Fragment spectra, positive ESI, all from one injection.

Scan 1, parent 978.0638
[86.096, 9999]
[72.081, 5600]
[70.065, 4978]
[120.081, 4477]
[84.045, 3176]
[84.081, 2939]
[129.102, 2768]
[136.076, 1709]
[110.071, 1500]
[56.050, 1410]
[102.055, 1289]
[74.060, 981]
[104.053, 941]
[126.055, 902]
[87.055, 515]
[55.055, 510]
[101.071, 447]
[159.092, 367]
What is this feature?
Low-mass fragments fit 136.076 C8H10NO+, 129.102 C6H13N2O+, 126.055 C6H8NO2+, 120.081 C8H10N+, 110.071 C5H8N3+, 102.055 C4H8NO2+, 87.055 C3H7N2O+, 86.096 C5H12N+, 84.081 C5H10N+, 84.045 C4H6NO+, 74.060 C3H8NO+, 72.081 C4H10N+, 70.065 C4H8N+, 56.050 C3H6N+, 55.055 C4H7+. Commonly read as 136.076 (tyrosine immonium), 120.081 (phenylalanine immonium), 110.071 (histidine immonium), though other structures fit. Elutes at 5.2 min.

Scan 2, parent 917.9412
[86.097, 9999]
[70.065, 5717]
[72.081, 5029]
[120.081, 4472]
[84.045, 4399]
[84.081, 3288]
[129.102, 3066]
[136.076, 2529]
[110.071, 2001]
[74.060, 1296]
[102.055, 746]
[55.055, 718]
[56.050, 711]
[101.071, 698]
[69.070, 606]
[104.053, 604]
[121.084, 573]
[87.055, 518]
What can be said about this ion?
Low-mass fragments fit 120.081 C8H10N+, 110.071 C5H8N3+, 102.055 C4H8NO2+, 101.071 C4H9N2O+, 87.055 C3H7N2O+, 86.097 C5H12N+, 84.081 C5H10N+, 84.045 C4H6NO+, 74.060 C3H8NO+, 72.081 C4H10N+, 70.065 C4H8N+, 69.070 C5H9+, 56.050 C3H6N+, 55.055 C4H7+. Commonly read as 120.081 (phenylalanine immonium), 110.071 (histidine immonium), 86.097 (leucine or isoleucine immonium), though other structures fit. Elutes at 5.2 min.

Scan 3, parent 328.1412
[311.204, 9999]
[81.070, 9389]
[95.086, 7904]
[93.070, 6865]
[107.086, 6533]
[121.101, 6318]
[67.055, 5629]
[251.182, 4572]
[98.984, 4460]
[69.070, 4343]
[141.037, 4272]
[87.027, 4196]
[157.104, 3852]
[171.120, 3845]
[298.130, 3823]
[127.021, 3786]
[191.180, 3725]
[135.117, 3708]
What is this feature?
Mass differences fit CH2O to 298.130. Low-mass fragments fit 135.117 C10H15+, 121.101 C9H13+, 107.086 C8H11+, 95.086 C7H11+, 93.070 C7H9+, 81.070 C6H9+, 69.070 C5H9+, 67.055 C5H7+. Elutes at 5.3 min.

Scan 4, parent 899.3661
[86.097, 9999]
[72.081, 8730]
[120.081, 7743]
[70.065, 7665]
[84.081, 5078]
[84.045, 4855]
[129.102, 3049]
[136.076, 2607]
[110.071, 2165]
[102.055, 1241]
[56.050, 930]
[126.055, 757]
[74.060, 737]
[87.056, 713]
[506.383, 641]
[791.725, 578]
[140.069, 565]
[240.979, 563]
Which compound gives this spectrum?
Low-mass fragments fit 136.076 C8H10NO+, 126.055 C6H8NO2+, 120.081 C8H10N+, 110.071 C5H8N3+, 102.055 C4H8NO2+, 87.056 C3H7N2O+, 86.097 C5H12N+, 84.081 C5H10N+, 84.045 C4H6NO+, 74.060 C3H8NO+, 72.081 C4H10N+, 70.065 C4H8N+, 56.050 C3H6N+. Commonly read as 136.076 (tyrosine immonium), 120.081 (phenylalanine immonium), 110.071 (histidine immonium), though other structures fit. Elutes at 5.6 min.

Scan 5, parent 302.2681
[180.102, 9999]
[106.086, 8560] <C4H12NO2+>
[88.076, 8253] <C4H10NO+>
[284.259, 2558] <C17H34NO2+ loss of H2O>
[302.270, 1944] <C17H36NO3+ precursor>
[70.065, 1555] <C4H8N+>
[95.085, 1464] <C7H11+>
[283.282, 1319]
[124.075, 1273] <C7H10NO+>
[81.070, 1016] <C6H9+>
[173.132, 979]
[69.070, 975] <C5H9+>
[107.085, 819] <C8H11+>
[57.071, 807] <C4H9+>
[284.295, 800]
[96.088, 746]
[91.054, 726] <C7H7+>
[83.086, 721] <C6H11+>
Identity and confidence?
Tentative composition C17H36NO3+. Estimated probability 0.73. Elutes at 5.8 min.

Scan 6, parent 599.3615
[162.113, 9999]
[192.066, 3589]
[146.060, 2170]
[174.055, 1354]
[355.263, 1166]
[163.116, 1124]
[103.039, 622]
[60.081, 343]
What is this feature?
Low-mass fragments fit 162.113 C7H16NO3+, 103.039 C4H7O3+. Elutes at 5.9 min.

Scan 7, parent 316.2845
[106.086, 9999] <C4H12NO2+>
[88.076, 8691] <C4H10NO+>
[298.310, 5429]
[298.274, 4633] <C18H36NO2+ loss of H2O>
[60.045, 3845] <C2H6NO+>
[316.284, 2392] <C18H38NO3+ precursor>
[81.070, 1380] <C6H9+>
[109.101, 1214] <C8H13+>
[95.085, 1088] <C7H11+>
[116.070, 936] <C5H10NO2+>
[57.070, 908] <C4H9+>
[97.102, 696] <C7H13+>
[69.070, 693] <C5H9+>
[71.085, 687] <C5H11+>
[70.065, 648] <C4H8N+>
[143.964, 575]
[71.049, 568] <C4H7O+>
[206.872, 551]
Identity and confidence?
Likely formula C18H37NO3 ([M+H]+, ion C18H38NO3+). Likely class: Fatty Acyls. Estimated probability 0.90. Elutes at 6.3 min.
Possible structures for C18H37NO3 [M+H]+ (probability): CCCCCCCCCCCCCC(=O)NC(CO)C(C)O (in silico), p=0.19; something else, p=0.81

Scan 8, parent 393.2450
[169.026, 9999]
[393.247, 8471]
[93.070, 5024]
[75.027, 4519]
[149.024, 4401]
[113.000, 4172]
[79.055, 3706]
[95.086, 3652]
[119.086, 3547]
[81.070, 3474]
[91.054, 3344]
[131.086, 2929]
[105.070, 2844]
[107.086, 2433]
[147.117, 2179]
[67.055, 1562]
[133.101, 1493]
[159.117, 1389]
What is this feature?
Low-mass fragments fit 159.117 C12H15+, 147.117 C11H15+, 133.101 C10H13+, 131.086 C10H11+, 119.086 C9H11+, 107.086 C8H11+, 105.070 C8H9+, 95.086 C7H11+, 93.070 C7H9+, 91.054 C7H7+, 81.070 C6H9+, 79.055 C6H7+, 67.055 C5H7+. Commonly read as 91.054 (benzyl or tropylium), though other structures fit. Elutes at 6.5 min.

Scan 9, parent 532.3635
[105.070, 9999] <C8H9+>
[95.085, 4975] <C7H11+>
[81.070, 3061] <C6H9+>
[121.101, 2961] <C9H13+>
[107.086, 1520] <C8H11+>
[133.101, 1229] <C10H13+>
[109.101, 1160] <C8H13+>
[187.148, 1113] <C14H19+>
[119.086, 1002] <C9H11+>
[149.132, 975] <C11H17+>
[189.090, 920]
[135.117, 886] <C10H15+>
[266.919, 818]
[116.836, 817]
[260.071, 801]
[500.118, 773]
[103.086, 757]
[68.007, 678]
What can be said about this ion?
Tentative composition C31H50NO6+. Estimated probability 0.60. Elutes at 7.5 min.

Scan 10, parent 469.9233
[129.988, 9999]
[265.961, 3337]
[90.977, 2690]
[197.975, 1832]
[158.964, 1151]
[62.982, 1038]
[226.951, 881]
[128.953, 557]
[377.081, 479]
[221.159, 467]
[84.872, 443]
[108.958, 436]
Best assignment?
Likely inorganic or metal-containing ion. Estimated probability 0.80. Elutes at 8.8 min.
